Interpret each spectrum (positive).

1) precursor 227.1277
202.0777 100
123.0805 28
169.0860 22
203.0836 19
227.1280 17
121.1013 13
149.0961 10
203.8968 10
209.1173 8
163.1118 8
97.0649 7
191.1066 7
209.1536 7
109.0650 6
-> C12H19O4+; most likely C12H18O4 as [M+H]+. No structure assigned. Much of the strong signal is not assigned to this ion. tR 7.6 min.

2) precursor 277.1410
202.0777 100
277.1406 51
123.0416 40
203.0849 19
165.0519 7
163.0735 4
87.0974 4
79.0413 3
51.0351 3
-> Ion formula C14H22NaO4+; adduct and structure open. Another ion of the same compound would help confirm this. tR 7.6 min.

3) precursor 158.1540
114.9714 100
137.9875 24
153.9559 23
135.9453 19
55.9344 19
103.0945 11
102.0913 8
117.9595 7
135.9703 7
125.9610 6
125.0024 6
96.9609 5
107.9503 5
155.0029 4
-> Tentative composition C9H20NO+. Much of the strong signal is not assigned to this ion. tR 7.6 min.

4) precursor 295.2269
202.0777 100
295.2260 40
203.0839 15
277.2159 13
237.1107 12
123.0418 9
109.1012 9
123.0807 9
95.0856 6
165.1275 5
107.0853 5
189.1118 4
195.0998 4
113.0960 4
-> C18H31O3+; most likely C18H30O3 as [M+H]+. No structure assigned. tR 7.6 min.

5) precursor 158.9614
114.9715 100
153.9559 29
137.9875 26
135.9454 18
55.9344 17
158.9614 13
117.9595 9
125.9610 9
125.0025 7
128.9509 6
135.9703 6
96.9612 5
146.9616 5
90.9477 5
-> Reads as inorganic or metal-containing ion. tR 7.6 min.

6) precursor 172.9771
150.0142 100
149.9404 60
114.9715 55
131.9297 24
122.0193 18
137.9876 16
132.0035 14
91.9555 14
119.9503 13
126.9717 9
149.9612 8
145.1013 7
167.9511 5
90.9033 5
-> Reads as inorganic or metal-containing ion. tR 7.6 min.

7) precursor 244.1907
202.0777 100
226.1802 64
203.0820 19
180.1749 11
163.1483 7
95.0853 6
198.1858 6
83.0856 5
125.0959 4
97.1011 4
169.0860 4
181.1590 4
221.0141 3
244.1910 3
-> C13H26NO3+; most likely C13H25NO3 as [M+H]+. No structure assigned. Much of the strong signal is not assigned to this ion. tR 7.6 min.

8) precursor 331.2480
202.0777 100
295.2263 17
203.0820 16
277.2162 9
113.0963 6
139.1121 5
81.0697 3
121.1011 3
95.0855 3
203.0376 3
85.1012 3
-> Neutral losses: 2 H2O to 295.2263. By mass alone: 113.0963 C7H13O+. Formula: undetermined. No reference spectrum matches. tR 7.6 min.

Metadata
Acquired on: Orbitrap Exploris 480
Run type: pooled QC
Method: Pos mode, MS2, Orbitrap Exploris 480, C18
Project: DOM Interlab Ring Trial LCMS - Lab 26
